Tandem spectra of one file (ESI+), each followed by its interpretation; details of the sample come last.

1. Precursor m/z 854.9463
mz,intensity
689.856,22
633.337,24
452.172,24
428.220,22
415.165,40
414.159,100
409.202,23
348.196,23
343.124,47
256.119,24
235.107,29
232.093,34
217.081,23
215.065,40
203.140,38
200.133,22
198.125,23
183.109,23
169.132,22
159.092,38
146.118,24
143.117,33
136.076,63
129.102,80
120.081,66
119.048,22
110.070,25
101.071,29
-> Small ions: 146.118 C7H16NO2+, 101.071 C4H9N2O+. It comes off at 455 s.

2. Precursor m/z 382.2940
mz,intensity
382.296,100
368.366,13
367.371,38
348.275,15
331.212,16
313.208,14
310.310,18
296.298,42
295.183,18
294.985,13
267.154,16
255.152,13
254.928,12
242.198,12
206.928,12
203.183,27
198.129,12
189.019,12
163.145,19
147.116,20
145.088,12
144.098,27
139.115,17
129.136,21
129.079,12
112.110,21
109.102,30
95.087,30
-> Ion formula probably C22H40NO4+. Much of the strong signal is not assigned to this ion. It comes off at 454 s.

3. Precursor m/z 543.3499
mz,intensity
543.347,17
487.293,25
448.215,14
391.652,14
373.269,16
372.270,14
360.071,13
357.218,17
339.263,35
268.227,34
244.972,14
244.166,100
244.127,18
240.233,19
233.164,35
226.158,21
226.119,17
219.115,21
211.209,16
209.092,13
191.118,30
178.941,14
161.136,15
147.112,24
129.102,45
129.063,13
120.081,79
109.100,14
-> Small ions: 147.112 C6H15N2O2+, 109.100 C8H13+. It comes off at 471 s.

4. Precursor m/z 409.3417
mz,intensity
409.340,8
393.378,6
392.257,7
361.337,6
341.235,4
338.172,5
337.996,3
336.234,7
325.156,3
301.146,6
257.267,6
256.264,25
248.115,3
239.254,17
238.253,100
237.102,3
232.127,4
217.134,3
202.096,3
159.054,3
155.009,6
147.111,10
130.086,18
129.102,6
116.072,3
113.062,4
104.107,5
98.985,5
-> Ion formula probably C24H45N2O3+. (p = 0.81). It comes off at 489 s.
Peaks: 409.340 precursor; 256.264 C16H34NO+ (C8H11NO2 lost); 238.253 C16H32N+ (C8H13NO3 lost); 130.086 C6H12NO2+; 104.107 C5H14NO+

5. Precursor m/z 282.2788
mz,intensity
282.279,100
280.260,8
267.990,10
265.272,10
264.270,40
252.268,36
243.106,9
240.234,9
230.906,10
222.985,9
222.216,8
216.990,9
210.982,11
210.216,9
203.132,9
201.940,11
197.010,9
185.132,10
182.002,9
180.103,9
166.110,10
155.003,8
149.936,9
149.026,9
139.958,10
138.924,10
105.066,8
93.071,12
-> Composition C18H36NO+; not identified further. It comes off at 490 s.

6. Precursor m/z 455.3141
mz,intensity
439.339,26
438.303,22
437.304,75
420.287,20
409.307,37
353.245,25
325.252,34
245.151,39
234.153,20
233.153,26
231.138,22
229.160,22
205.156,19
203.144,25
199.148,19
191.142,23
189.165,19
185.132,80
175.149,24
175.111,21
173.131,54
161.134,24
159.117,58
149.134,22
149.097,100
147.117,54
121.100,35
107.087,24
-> Composition C29H43O4+; not identified further. It comes off at 448 s.

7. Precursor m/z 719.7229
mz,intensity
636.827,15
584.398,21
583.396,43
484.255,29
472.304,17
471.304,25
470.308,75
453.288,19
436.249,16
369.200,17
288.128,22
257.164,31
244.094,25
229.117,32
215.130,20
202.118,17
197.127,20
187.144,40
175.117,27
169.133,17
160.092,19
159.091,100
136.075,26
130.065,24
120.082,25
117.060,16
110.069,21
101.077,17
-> Small ions: 159.091 C10H11N2+, 130.065 C9H8N+. Commonly read as 159.091 (tryptophan immonium), 130.065 (indole methylene), though other structures fit. It comes off at 445 s.

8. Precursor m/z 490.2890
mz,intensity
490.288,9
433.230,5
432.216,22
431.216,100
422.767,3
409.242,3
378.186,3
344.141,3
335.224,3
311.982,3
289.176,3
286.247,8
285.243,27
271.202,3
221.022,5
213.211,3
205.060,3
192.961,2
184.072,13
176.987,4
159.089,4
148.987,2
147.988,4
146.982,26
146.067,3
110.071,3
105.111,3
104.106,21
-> Tentatively the lipid LPC 14:0 (C22H46NO7P, [M+Na]+). (p = 0.67). It comes off at 477 s.
Peaks: 490.288 precursor; 433.230 C19H39NaO7P+ (C3H7N lost); 431.216 C19H37NaO7P+ (C3H9N lost); 285.243 C17H33O3+; 146.982 C2H5NaO4P+; 104.106 C5H14NO+

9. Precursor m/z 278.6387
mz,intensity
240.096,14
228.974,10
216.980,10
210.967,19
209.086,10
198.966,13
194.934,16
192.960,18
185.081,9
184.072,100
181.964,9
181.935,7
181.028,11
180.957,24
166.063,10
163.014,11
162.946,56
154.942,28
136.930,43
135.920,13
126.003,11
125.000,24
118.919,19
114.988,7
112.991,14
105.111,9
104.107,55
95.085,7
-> Unassigned. It comes off at 487 s.

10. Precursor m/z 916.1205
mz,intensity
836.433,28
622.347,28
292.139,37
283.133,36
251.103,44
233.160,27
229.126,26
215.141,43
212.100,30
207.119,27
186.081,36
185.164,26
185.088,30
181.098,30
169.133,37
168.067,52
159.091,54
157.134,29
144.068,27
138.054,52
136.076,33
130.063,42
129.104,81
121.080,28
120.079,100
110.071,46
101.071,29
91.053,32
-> Small ions: 159.091 C10H11N2+, 157.134 C8H17N2O+, 136.076 C8H10NO+, 101.071 C4H9N2O+. Commonly read as 159.091 (tryptophan immonium), 136.076 (tyrosine immonium), though other structures fit. It comes off at 466 s.

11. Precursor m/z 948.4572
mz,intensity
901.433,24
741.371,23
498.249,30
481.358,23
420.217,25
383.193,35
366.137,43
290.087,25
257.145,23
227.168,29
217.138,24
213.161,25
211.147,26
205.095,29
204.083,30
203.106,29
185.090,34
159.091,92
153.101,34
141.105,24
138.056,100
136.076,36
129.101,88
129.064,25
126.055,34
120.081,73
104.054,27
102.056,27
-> Small ions: 159.091 C10H11N2+, 136.076 C8H10NO+. Commonly read as 159.091 (tryptophan immonium), 136.076 (tyrosine immonium), though other structures fit. It comes off at 465 s.

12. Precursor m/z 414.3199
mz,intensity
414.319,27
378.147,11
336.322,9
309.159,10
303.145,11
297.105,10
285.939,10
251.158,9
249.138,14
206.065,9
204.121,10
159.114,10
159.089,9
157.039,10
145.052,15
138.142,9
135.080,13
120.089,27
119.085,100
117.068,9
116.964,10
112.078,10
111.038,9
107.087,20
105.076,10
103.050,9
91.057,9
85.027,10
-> Ion formula probably C23H44NO5+. A better scan would help confirm this. (p = 0.69). It comes off at 470 s.
Peaks: 414.319 precursor; 145.052 C9H7NO+•; 135.080 C9H11O+; 119.085 C9H11+

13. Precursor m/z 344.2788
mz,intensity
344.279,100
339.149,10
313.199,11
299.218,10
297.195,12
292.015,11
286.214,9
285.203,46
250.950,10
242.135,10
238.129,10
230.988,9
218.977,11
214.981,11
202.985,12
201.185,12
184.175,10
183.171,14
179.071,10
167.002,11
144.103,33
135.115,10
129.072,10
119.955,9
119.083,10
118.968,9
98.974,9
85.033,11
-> Composition C19H38NO4+; not identified further. Much of the strong signal is not assigned to this ion. It comes off at 451 s.

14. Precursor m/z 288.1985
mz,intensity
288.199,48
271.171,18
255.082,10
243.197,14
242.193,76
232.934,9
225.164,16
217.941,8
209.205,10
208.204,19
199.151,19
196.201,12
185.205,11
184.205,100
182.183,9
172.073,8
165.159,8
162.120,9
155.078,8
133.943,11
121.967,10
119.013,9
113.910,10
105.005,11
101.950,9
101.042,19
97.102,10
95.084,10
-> Ion formula probably C15H30NO2S+. Class: Carboxylic acids and derivatives. (p = 0.89). It comes off at 457 s.
Possible structures for C15H29NO2S [M+H]+ (probability): 2-undecyl-1,3-thiazolidine-4-carboxylic Acid, CCCCCCCCCCCC1NC(C(=O)O)CS1: 0.44; other: 0.56
Peaks: 288.199 precursor; 271.171 C15H27O2S+ (NH3 lost); 242.193 C14H28NS+ (CH2O2 lost); 199.151 C12H23S+ (C3H7NO2 lost); 184.205 C12H26N+ (C3H4O2S lost); 101.042 C5H9S+ (C10H21NO2 lost)

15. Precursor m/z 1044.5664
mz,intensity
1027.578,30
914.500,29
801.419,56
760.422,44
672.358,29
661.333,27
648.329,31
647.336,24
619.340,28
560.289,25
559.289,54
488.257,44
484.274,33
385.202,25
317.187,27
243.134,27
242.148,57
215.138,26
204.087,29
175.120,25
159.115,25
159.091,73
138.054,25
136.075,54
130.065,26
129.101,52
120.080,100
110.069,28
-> Small ions: 159.091 C10H11N2+, 130.065 C9H8N+. Commonly read as 159.091 (tryptophan immonium), 130.065 (indole methylene), though other structures fit. It comes off at 445 s.

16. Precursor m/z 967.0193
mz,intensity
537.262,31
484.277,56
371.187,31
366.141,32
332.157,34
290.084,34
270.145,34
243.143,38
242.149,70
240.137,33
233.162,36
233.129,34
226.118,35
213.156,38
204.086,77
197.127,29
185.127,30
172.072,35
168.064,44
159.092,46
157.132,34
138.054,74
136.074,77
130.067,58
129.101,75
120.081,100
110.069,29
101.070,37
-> Small ions: 101.070 C4H9N2O+. It comes off at 456 s.

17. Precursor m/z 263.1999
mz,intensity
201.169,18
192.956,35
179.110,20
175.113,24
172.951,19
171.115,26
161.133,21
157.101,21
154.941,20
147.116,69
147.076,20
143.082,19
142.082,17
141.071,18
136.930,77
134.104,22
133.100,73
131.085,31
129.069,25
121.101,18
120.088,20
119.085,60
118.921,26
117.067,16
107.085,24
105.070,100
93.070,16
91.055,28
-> Composition C17H27O2+; not identified further. Much of the strong signal is not assigned to this ion. It comes off at 489 s.

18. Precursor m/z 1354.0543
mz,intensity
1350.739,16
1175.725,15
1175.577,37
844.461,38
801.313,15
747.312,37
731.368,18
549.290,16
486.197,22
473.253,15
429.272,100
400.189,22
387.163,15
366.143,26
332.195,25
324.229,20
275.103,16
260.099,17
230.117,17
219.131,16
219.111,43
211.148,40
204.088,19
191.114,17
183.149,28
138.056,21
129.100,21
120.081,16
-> Unassigned. It comes off at 459 s.

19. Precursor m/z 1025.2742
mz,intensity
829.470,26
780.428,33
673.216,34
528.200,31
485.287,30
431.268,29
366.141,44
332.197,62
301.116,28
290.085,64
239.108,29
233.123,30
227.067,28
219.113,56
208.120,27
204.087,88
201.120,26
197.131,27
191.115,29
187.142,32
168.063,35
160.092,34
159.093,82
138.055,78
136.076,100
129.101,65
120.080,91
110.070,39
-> Small ions: 138.055 C7H8NO2+. It comes off at 461 s.

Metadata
Sample origin: Mus musculus
Mass spectrometer: maXis
Preparation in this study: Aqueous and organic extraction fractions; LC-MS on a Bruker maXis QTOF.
Extract: aqueous
Title: Mouse dataset
Tags: Mouse
